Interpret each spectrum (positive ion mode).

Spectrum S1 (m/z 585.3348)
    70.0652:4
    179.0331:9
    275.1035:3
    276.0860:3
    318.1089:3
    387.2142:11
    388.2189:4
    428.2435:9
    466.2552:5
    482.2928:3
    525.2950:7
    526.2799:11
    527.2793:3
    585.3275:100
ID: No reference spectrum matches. No confident formula. By mass alone: 70.0652 C4H8N+. Retention 5.7 min.

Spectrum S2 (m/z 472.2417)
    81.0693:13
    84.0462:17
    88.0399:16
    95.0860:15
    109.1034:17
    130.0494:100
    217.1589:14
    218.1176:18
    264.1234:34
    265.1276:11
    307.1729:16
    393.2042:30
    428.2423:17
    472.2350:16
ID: Tentative composition C23H38NO7S+. Estimated probability 0.58. Retention 5.3 min.
Annotated peaks: 472.2350 = C23H38NO7S+ (precursor); 264.1234 = C14H18NO4+; 218.1176 = C13H16NO2+; 217.1589 = C15H21O+; 130.0494 = C5H8NO3+; 95.0860 = C7H11+; 88.0399 = C3H6NO2+; 81.0693 = C6H9+

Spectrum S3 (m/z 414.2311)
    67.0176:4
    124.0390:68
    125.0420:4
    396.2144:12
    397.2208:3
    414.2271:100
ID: Tentative composition C24H32NO5+. Estimated probability 0.64. Retention 5.6 min.
Annotated peaks: 414.2271 = C24H32NO5+ (precursor); 396.2144 = C24H30NO4+ (loss of H2O); 124.0390 = C6H6NO2+; 67.0176 = C4H3O+

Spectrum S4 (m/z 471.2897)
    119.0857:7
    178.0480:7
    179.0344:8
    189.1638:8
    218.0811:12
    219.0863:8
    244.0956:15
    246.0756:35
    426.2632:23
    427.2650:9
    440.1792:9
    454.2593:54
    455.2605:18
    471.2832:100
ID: Tentative composition C27H39N2O5+. Estimated probability 0.63. Retention 5.8 min.
Annotated peaks: 471.2832 = C27H39N2O5+ (precursor); 454.2593 = C27H36NO5+ (loss of NH3); 426.2632 = C26H36NO4+ (loss of CH3NO); 246.0756 = C13H12NO4+; 244.0956 = C14H14NO3+; 218.0811 = C12H12NO3+; 189.1638 = C14H21+; 179.0344 = C9H7O4+; 119.0857 = C9H11+

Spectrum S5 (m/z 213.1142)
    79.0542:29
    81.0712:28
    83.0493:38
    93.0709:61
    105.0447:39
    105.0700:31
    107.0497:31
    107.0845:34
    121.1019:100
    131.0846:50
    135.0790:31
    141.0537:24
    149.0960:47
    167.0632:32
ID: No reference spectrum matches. No confident formula. Neutral losses: CH2O2 + H2O to 149.0960. By mass alone: 121.1019 C9H13+, 107.0497 C7H7O+, 105.0700 C8H9+, 79.0542 C6H7+. Retention 5.1 min.

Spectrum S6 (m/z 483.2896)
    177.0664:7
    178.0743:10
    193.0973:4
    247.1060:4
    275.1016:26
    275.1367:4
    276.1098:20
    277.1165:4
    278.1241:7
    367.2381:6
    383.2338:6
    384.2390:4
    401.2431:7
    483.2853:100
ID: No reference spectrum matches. Ranked ion formulas (unconfirmed): C28H39N2O5+ 0.31. Retention 5.5 min.

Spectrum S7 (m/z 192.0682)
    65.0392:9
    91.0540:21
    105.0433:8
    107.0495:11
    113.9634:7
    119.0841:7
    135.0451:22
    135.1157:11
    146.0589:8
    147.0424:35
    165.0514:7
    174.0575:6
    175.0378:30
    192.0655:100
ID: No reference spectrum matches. No confident formula. Retention 5.5 min.

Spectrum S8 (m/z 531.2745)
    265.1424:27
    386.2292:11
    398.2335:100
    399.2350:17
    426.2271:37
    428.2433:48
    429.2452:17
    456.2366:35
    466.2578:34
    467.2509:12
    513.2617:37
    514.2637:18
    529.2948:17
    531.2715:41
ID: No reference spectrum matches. Ranked ion formulas (unconfirmed): C28H39N2O8+ 0.45; C26H40N2NaO8+ 0.19. Neutral losses: CH2O2 + H2O to 467.2509, C2H5NO2 to 456.2366. Retention 4.7 min.

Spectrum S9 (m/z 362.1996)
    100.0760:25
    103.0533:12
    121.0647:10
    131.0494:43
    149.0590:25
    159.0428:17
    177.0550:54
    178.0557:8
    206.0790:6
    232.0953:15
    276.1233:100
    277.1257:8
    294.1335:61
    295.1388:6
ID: C20H28NO5+; most likely C20H27NO5 as [M+H]+. No structure assigned. Estimated probability 0.83. Retention 5.4 min.
Annotated peaks: 294.1335 = C15H20NO5+ (loss of C5H8); 276.1233 = C15H18NO4+ (loss of C5H10O); 232.0953 = C13H14NO3+ (loss of C7H14O2); 177.0550 = C10H9O3+ (loss of C10H19NO2); 159.0428 = C10H7O2+; 149.0590 = C9H9O2+; 131.0494 = C9H7O+; 121.0647 = C8H9O+; 103.0533 = C8H7+; 100.0760 = C5H10NO+
Ranked candidates for C20H27NO5 [M+H]+: CC(=O)c1ccc(OCC(=O)NC2COCCC2OCC=C(C)C)cc1 (0.07); CC(=O)c1ccc(OCC(=O)NC2CCOCC2OCC=C(C)C)cc1 (0.05); other (0.88)

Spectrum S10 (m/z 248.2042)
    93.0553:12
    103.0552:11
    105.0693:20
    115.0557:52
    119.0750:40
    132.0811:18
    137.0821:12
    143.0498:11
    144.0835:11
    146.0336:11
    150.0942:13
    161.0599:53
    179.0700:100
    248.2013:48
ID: Tentative composition C16H26NO+. Some main peaks are unassigned, so the spectrum may be mixed. Retention 5.2 min.

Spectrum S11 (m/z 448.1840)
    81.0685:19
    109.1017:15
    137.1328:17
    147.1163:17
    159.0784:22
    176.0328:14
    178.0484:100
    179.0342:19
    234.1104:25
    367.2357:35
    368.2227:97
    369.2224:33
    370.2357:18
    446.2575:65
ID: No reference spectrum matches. No confident formula. Neutral losses: SO3 to 368.2227. By mass alone: 147.1163 C11H15+, 137.1328 C10H17+, 109.1017 C8H13+. Retention 5.0 min.

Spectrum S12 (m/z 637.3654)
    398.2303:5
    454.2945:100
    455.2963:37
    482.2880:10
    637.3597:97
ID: Tentative composition C35H49N4O7+. Estimated probability 0.75. Retention 5.6 min.
Annotated peaks: 637.3597 = C35H49N4O7+ (precursor); 454.2945 = C28H40NO4+ (loss of C7H9N3O3)

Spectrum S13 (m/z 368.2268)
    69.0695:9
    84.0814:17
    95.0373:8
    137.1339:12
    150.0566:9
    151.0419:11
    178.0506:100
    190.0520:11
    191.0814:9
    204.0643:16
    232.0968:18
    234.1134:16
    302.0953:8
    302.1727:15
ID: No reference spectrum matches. Ranked ion formulas (unconfirmed): C23H30NO3+ 0.52. If right, neutral C23H29NO3, [M+H]+. If C23H30NO3+: peaks explained: 302.1727 C18H24NO3+, 234.1134 C13H16NO3+, 232.0968 C13H14NO3+, 204.0643 C11H10NO3+, 178.0506 C9H8NO3+, 84.0814 C5H10N+, 69.0695 C5H9+. Retention 5.0 min.

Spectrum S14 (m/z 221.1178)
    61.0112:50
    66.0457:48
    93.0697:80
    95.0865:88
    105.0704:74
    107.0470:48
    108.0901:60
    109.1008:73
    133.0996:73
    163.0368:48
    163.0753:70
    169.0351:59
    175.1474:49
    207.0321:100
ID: Ion formula C11H18NaO3+; adduct and structure open. This ion alone may not settle the call. Some main peaks are unassigned, so the spectrum may be mixed. Retention 5.5 min.

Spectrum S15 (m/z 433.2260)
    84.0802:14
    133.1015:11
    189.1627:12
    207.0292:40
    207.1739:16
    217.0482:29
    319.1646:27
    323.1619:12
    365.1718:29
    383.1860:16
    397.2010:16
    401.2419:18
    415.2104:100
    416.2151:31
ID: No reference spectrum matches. No confident formula. Neutral losses: H2O to 415.2104, 2 H2O to 397.2010. By mass alone: 133.1015 C10H13+, 84.0802 C5H10N+. Retention 5.0 min.

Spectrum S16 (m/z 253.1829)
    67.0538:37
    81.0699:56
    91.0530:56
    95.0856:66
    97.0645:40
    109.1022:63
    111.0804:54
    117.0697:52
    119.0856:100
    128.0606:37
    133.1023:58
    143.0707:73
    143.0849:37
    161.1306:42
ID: C15H25O3+; most likely C15H24O3 as [M+H]+. No structure assigned. Estimated probability 0.87. Retention 5.8 min.
Annotated peaks: 143.0707 = C7H11O3+ (loss of C8H14); 119.0856 = C9H11+ (loss of C6H14O3); 117.0697 = C9H9+ (loss of C6H16O3); 111.0804 = C7H11O+ (loss of C8H14O2); 97.0645 = C6H9O+ (loss of C9H16O2); 95.0856 = C7H11+ (loss of C8H14O3); 91.0530 = C7H7+ (loss of C8H18O3); 81.0699 = C6H9+ (loss of C9H16O3); 67.0538 = C5H7+ (loss of C10H18O3)

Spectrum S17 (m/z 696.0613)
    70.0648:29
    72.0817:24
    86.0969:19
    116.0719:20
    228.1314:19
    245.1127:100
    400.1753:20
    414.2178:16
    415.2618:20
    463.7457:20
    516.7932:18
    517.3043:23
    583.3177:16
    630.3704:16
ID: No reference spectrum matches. No confident formula. By mass alone: 86.0969 C5H12N+, 72.0817 C4H10N+, 70.0648 C4H8N+. Retention 4.8 min.

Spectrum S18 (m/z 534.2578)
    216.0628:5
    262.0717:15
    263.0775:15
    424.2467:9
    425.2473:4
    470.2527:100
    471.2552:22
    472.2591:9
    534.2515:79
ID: Tentative composition C28H40NO7S+. Estimated probability 0.60. Retention 4.9 min.
Annotated peaks: 534.2515 = C28H40NO7S+ (precursor); 470.2527 = C27H36NO6+ (loss of CH4OS); 424.2467 = C26H34NO4+ (loss of C2H6O3S); 262.0717 = C13H12NO5+

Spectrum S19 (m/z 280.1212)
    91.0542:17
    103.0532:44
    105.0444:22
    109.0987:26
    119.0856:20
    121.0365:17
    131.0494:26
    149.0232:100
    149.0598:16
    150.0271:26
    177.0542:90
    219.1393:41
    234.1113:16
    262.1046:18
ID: C14H18NO5+; most likely C14H17NO5 as [M+H]+. No structure assigned. Retention 5.0 min.

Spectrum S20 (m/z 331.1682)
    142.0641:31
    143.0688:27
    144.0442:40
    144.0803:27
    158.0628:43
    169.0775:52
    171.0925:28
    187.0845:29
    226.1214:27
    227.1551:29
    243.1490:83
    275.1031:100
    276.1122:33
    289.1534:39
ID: C18H23N2O4+; most likely C18H22N2O4 as [M+H]+. No structure assigned. Estimated probability 0.82. Retention 4.8 min.
Annotated peaks: 289.1534 = C16H21N2O3+ (loss of C2H2O); 275.1031 = C14H15N2O4+ (loss of C4H8); 243.1490 = C15H19N2O+ (loss of C3H4O3); 227.1551 = C15H19N2+ (loss of C3H4O4); 226.1214 = C15H16NO+ (loss of C3H7NO3); 171.0925 = C11H11N2+ (loss of C7H12O4); 144.0803 = C10H10N+ (loss of C8H13NO4); 144.0442 = C9H6NO+ (loss of C9H17NO3); 142.0641 = C10H8N+ (loss of C8H15NO4)

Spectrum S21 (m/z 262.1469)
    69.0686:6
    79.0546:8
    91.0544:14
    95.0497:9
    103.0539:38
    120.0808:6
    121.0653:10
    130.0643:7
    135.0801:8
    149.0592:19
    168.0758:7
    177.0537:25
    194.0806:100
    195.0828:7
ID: C15H20NO3+; most likely C15H19NO3 as [M+H]+. No structure assigned. Estimated probability 0.85. Retention 5.0 min.
Annotated peaks: 194.0806 = C10H12NO3+ (loss of C5H8); 177.0537 = C10H9O3+ (loss of C5H11N); 149.0592 = C9H9O2+ (loss of C6H11NO); 135.0801 = C9H11O+ (loss of C6H9NO2); 130.0643 = C9H8N+ (loss of C6H12O3); 121.0653 = C8H9O+ (loss of C7H11NO2); 120.0808 = C8H10N+ (loss of C7H10O3); 103.0539 = C8H7+ (loss of C7H13NO3); 95.0497 = C6H7O+ (loss of C9H13NO2); 91.0544 = C7H7+ (loss of C8H13NO3); 79.0546 = C6H7+ (loss of C9H13NO3); 69.0686 = C5H9+ (loss of C10H11NO3)
Ranked candidates for C15H19NO3 [M+H]+: Zinnimidine, COc1c(C)c(OCC=C(C)C)cc2c1CN=C2O (0.32); 4-(3-cyclopentyloxy-4-hydroxyphenyl)pyrrolidin-2-one, O=C1CC(c2ccc(O)c(OC3CCCC3)c2)CN1 (in silico) (0.05); other (0.63)

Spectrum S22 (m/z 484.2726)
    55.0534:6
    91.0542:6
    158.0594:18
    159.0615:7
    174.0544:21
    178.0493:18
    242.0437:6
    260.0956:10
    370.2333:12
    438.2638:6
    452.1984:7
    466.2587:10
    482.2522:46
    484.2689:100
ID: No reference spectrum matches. No confident formula. Neutral losses: H2O to 466.2587, CH2O2 to 438.2638. By mass alone: 91.0542 C7H7+, 55.0534 C4H7+. Retention 4.8 min.

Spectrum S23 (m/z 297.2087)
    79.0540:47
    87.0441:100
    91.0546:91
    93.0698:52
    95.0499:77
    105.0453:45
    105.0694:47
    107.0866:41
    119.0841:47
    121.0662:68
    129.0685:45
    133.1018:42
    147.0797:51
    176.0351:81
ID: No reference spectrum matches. No confident formula. By mass alone: 133.1018 C10H13+, 105.0694 C8H9+, 95.0499 C6H7O+, 93.0698 C7H9+, 91.0546 C7H7+, 87.0441 C4H7O2+, 79.0540 C6H7+. Retention 5.7 min.

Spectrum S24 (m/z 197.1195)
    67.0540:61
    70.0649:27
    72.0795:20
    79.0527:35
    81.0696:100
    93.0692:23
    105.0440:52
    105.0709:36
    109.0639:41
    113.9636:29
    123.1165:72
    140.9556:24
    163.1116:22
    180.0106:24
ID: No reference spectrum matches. No confident formula. Neutral losses: C2H2O3 to 123.1165. Retention 5.4 min.

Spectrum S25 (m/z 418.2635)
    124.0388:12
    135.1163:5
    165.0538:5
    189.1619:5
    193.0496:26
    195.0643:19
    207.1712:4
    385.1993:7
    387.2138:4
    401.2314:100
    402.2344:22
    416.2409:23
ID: Tentative composition C24H36NO5+. Estimated probability 0.87. Retention 5.5 min.
Annotated peaks: 401.2314 = C24H33O5+ (loss of NH3); 387.2138 = C23H31O5+ (loss of CH5N); 195.0643 = C10H11O4+; 193.0496 = C10H9O4+; 165.0538 = C9H9O3+; 135.1163 = C10H15+; 124.0388 = C6H6NO2+

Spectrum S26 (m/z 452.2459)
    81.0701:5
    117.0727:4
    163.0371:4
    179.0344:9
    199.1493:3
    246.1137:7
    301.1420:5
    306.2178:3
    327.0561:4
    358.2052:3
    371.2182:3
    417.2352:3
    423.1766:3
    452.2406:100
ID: Ion formula C25H35NNaO5+; adduct and structure open. This ion alone may not settle the call. Retention 5.8 min.

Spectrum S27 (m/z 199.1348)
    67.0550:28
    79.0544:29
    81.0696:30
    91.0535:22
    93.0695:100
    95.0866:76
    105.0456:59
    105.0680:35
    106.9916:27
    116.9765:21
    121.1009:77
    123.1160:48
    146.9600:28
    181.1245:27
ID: C11H19O3+; most likely C11H18O3 as [M+H]+. No structure assigned. Retention 5.5 min.

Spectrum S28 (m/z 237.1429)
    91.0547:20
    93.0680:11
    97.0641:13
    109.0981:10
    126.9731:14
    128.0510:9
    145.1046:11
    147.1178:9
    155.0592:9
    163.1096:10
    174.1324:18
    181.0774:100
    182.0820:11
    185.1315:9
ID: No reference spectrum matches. No confident formula. Neutral losses: C4H8 to 181.0774. By mass alone: 91.0547 C7H7+. Retention 5.5 min.

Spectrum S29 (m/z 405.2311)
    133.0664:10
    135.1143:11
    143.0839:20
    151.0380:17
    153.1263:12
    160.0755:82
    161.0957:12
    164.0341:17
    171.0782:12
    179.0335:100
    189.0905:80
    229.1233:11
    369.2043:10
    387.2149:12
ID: C23H33O6+; most likely C23H32O6 as [M+H]+. No structure assigned. Estimated probability 0.71. Retention 5.6 min.
Annotated peaks: 387.2149 = C23H31O5+ (loss of H2O); 369.2043 = C23H29O4+ (loss of 2 H2O); 229.1233 = C15H17O2+ (loss of C8H16O4); 189.0905 = C12H13O2+; 179.0335 = C9H7O4+; 161.0957 = C11H13O+; 153.1263 = C10H17O+; 151.0380 = C8H7O3+
Ranked candidates for C23H32O6 [M+H]+: Memnoconol, CC(=CCc1c(O)cc2c(c1O)COC2=O)CCC=C(C)CCC(O)C(C)(C)O (0.18); other (0.82)

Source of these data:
Organism or sample type: Stachybotrys
MS platform: Xevo G2 Q-Tof
Data set: Stachybotrys at
